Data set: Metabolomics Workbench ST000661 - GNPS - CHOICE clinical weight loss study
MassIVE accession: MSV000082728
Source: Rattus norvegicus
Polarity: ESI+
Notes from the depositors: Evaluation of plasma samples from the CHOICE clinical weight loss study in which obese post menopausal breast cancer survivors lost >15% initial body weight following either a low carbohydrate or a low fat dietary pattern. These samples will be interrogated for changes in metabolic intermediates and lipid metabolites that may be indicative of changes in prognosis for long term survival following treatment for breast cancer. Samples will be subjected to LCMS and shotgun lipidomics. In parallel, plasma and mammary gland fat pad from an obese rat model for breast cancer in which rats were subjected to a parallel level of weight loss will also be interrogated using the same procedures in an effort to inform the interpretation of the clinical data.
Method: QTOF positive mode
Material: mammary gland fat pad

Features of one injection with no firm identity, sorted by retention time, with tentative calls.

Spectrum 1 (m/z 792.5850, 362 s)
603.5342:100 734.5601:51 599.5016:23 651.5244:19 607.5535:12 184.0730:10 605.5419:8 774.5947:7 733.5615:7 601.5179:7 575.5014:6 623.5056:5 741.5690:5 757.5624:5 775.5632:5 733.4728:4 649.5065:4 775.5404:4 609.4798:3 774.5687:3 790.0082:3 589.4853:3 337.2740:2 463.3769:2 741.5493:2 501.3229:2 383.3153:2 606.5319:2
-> Ion formula probably C41H83N3O9P+. Another ion of the same compound would help confirm this. Confidence 0.58.
Annotated peaks: 775.5632: C41H80N2O9P+ (NH3 lost); 607.5535: C34H76N2O4P+

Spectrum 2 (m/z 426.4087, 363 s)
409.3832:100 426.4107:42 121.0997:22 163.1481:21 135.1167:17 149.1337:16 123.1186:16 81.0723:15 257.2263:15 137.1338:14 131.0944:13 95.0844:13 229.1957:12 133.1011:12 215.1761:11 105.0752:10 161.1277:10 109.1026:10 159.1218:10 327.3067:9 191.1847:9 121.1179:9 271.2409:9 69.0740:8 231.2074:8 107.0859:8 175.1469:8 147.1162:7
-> Ion formula probably C30H52N+. Confidence 0.90.
Annotated peaks: 426.4107: C30H52N+ (precursor); 409.3832: C30H49+ (NH3 lost); 327.3067: C24H39+ (C6H13N lost); 257.2263: C19H29+; 229.1957: C17H25+; 163.1481: C12H19+; 149.1337: C11H17+; 147.1162: C11H15+; 137.1338: C10H17+; 135.1167: C10H15+; 133.1011: C10H13+; 107.0859: C8H11+

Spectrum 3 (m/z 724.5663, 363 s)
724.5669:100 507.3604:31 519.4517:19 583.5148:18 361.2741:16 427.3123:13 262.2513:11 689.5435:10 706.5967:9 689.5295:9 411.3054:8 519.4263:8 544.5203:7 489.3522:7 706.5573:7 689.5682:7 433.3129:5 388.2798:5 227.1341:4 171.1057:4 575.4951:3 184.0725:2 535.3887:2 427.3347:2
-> Losses from the precursor: H2O to 706.5573, H2O + NH3 to 689.5295.
